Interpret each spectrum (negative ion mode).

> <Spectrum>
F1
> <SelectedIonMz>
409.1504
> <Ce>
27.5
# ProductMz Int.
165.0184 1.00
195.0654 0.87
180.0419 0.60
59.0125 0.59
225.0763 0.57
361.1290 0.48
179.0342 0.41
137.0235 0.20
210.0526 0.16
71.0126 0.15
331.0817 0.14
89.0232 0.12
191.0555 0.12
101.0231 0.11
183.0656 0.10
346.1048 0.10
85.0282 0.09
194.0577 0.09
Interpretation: C20H25O9-; most likely C20H26O9 as [M-H]-. No structure assigned.

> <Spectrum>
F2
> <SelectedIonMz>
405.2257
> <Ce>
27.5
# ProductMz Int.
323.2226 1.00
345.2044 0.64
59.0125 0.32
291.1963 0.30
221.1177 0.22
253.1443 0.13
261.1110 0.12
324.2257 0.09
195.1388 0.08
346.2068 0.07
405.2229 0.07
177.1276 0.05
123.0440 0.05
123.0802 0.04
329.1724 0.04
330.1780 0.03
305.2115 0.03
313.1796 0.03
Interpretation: Mass differences fit C2H4O2 to 345.2044.

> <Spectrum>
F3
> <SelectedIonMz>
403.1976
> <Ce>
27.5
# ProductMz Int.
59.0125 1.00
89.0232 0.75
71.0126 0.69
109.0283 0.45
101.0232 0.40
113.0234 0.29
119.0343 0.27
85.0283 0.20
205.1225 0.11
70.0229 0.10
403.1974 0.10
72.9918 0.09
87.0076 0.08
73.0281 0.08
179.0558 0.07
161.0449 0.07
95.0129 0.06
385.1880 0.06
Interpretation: Formula candidates: C20H27N4O5- 0.43.

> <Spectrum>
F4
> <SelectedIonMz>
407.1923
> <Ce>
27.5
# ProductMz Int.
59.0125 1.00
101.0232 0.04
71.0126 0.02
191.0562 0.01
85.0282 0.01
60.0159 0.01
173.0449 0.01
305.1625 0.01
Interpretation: Best ion formula, uncertain: C18H31O10-. The call may need more than this one scan.

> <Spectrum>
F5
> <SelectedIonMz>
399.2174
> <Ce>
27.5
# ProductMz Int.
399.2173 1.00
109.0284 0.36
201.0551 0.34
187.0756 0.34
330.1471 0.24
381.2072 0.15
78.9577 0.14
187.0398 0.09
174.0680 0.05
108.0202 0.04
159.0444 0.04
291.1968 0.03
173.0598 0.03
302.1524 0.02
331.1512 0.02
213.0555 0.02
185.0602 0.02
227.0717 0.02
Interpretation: C24H31O5-; most likely C24H32O5 as [M-H]-. No structure assigned.
Annotated peaks: m/z 159.0444 C10H7O2- | m/z 174.0680 C11H10O2-• | m/z 185.0602 C12H9O2- | m/z 187.0398 C11H7O3- | m/z 201.0551 C12H9O3- | m/z 213.0555 C13H9O3- | m/z 227.0717 C14H11O3- | m/z 291.1968 C18H27O3- | m/z 330.1471 C19H22O5-• | m/z 381.2072 C24H29O4- (H2O lost) | m/z 399.2173 C24H31O5- (precursor)

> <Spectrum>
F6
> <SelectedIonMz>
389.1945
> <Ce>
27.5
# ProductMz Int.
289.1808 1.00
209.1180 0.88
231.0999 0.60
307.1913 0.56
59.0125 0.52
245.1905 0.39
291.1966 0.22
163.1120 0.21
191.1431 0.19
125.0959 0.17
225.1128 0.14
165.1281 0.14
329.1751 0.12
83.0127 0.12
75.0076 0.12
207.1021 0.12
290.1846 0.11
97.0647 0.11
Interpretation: Mass differences fit C2H4O2 to 329.1751.

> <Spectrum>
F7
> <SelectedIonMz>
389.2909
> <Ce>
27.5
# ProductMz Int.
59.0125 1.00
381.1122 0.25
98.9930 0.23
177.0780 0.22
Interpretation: Best ion formula, uncertain: C21H41O6-.

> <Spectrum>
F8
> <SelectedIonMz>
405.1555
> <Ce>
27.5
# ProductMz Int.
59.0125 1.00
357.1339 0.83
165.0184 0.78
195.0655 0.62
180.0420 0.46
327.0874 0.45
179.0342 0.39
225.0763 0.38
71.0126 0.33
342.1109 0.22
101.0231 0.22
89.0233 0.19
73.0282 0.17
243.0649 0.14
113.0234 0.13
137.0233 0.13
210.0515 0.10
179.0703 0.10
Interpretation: Best ion formula, uncertain: C21H25O8-. The call may need more than this one scan.

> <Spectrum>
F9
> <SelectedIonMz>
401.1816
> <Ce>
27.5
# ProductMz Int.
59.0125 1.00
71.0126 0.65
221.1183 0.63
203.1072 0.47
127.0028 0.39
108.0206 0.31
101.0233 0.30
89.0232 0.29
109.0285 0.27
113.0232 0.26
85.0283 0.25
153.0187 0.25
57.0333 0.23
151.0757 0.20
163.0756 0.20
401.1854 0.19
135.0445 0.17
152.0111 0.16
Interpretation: Best ion formula, uncertain: C19H29O9-. The call may need more than this one scan.

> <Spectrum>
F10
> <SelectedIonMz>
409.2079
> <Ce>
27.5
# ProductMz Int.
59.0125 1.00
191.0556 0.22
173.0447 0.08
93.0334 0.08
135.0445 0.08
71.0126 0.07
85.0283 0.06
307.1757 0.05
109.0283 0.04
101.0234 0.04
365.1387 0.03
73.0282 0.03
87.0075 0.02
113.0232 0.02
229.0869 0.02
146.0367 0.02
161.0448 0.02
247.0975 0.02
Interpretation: Best ion formula, uncertain: C18H33O10-. The call may need more than this one scan.

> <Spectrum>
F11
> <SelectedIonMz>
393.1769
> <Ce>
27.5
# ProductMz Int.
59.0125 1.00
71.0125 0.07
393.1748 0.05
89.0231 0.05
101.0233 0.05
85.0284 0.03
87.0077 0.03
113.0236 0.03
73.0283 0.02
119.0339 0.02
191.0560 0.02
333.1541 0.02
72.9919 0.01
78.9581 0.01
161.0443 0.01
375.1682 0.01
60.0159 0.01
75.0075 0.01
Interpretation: Formula candidates: C18H25N4O6- 0.14.

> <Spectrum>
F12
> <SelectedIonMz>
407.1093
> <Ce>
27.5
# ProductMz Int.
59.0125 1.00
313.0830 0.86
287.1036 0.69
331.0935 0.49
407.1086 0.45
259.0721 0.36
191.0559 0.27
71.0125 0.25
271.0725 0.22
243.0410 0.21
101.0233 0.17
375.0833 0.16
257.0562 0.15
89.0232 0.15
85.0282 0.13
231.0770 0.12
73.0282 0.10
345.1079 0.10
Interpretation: C18H19N2O9-; most likely C18H20N2O9 as [M-H]-. No structure assigned.
Annotated peaks: m/z 191.0559 C7H11O6- | m/z 231.0770 C12H11N2O3- | m/z 243.0410 C12H7N2O4- | m/z 257.0562 C13H9N2O4- | m/z 259.0721 C13H11N2O4- | m/z 271.0725 C14H11N2O4- | m/z 287.1036 C15H15N2O4- | m/z 313.0830 C16H13N2O5- (C2H6O4 lost) | m/z 331.0935 C16H15N2O6- (C2H4O3 lost) | m/z 375.0833 C17H15N2O8- (CH4O lost) | m/z 407.1086 C18H19N2O9- (precursor)

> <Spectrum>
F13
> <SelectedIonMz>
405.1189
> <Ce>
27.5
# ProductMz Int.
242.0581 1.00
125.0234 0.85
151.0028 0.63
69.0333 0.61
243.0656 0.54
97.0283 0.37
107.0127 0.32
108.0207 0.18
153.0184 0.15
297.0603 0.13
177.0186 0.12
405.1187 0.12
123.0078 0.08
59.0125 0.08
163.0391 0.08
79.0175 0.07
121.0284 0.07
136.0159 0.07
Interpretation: Mass differences fit C6H10O5 to 243.0656. By mass alone: 108.0207 C4H2N3O-.

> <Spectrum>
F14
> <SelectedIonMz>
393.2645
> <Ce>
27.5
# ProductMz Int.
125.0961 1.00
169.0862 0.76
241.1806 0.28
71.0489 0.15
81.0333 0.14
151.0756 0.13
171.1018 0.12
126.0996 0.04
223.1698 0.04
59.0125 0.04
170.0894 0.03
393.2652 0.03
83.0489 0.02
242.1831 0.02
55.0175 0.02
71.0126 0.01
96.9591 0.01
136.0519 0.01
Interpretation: Best ion formula, uncertain: C23H37O5-.

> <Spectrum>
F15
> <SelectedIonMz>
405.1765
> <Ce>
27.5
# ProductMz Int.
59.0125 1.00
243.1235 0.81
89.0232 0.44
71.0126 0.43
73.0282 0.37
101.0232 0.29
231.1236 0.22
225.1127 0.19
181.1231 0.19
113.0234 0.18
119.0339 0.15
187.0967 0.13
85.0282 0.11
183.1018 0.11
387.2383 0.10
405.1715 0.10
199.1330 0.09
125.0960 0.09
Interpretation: C18H29O10-; most likely C18H30O10 as [M-H]-. No structure assigned.

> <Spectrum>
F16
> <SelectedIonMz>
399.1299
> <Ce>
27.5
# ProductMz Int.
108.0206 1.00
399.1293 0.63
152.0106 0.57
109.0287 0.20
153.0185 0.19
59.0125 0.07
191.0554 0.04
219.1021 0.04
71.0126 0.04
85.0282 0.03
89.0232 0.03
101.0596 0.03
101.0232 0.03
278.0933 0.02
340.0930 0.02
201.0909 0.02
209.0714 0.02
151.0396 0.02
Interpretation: Best ion formula, uncertain: C18H23O10-. The call may need more than this one scan.

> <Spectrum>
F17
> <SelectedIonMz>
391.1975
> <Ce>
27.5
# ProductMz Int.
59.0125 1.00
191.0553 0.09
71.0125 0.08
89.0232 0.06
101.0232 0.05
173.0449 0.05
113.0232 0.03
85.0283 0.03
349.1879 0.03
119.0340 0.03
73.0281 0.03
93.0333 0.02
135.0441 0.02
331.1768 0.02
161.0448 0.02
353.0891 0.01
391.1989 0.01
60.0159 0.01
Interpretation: Best ion formula, uncertain: C18H31O9-. The call may need more than this one scan.

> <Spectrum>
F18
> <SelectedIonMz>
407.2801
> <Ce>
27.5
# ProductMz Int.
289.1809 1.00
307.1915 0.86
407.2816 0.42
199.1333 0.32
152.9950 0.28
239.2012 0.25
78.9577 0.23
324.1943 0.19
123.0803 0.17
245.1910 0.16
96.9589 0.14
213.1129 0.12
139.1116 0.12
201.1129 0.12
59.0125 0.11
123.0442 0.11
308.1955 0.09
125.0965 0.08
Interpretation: C24H39O5-; most likely C24H40O5 as [M-H]-. No structure assigned.
Annotated peaks: m/z 125.0965 C8H13O- | m/z 199.1333 C11H19O3- | m/z 201.1129 C10H17O4- | m/z 213.1129 C11H17O4- | m/z 239.2012 C15H27O2- | m/z 245.1910 C17H25O- | m/z 289.1809 C18H25O3- | m/z 307.1915 C18H27O4- | m/z 324.1943 C18H28O5-• | m/z 407.2816 C24H39O5- (precursor)

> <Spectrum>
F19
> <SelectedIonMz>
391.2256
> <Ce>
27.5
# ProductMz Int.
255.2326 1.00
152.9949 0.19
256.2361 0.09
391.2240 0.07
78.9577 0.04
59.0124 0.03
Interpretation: Formula candidates: C19H36O6P- 0.49.

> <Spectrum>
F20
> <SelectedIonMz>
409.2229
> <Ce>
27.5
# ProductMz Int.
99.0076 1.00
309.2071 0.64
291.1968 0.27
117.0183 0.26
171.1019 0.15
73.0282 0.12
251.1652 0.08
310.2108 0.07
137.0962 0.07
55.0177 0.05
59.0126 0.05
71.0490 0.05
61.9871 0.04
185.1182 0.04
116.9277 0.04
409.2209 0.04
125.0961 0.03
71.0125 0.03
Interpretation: Ion formula C22H33O7-; adduct and structure open.

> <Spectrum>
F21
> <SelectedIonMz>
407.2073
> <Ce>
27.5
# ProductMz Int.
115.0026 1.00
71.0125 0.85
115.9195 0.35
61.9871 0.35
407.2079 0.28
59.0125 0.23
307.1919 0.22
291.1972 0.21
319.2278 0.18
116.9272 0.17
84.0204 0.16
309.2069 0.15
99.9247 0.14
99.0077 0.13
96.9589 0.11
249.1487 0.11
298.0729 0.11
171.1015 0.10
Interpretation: Best ion formula, uncertain: C22H31O7-.

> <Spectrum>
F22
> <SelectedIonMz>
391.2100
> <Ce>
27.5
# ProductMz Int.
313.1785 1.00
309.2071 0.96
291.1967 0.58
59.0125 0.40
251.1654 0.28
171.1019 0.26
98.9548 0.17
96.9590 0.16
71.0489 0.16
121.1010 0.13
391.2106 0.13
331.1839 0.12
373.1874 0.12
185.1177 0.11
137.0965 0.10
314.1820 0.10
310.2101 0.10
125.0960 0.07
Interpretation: Reads as metal adduct ion.

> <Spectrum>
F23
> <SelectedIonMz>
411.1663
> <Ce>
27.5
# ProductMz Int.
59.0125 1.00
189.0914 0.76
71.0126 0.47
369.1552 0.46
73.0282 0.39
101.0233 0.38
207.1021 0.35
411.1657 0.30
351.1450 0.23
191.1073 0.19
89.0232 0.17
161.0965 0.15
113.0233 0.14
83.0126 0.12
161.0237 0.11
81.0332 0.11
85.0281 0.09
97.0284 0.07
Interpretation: Mass differences fit C2H4O2 to 351.1450.

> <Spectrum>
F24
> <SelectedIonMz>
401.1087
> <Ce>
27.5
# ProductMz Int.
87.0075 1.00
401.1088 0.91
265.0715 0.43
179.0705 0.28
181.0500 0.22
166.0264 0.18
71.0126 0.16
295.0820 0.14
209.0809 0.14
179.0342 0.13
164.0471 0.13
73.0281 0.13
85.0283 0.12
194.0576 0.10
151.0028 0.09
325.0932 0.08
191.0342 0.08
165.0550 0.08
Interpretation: Best ion formula, uncertain: C17H21O11-. The call may need more than this one scan.

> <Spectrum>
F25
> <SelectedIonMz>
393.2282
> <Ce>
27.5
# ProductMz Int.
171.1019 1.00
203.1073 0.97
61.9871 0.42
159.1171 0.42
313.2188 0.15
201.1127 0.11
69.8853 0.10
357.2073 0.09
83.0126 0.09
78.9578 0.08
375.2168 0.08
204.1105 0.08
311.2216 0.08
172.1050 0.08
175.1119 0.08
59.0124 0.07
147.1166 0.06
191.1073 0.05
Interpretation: Ion formula C22H33O6-; adduct and structure open.

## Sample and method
Study organism: Morus alba
Mass spectrometer: Q Exactive
Title: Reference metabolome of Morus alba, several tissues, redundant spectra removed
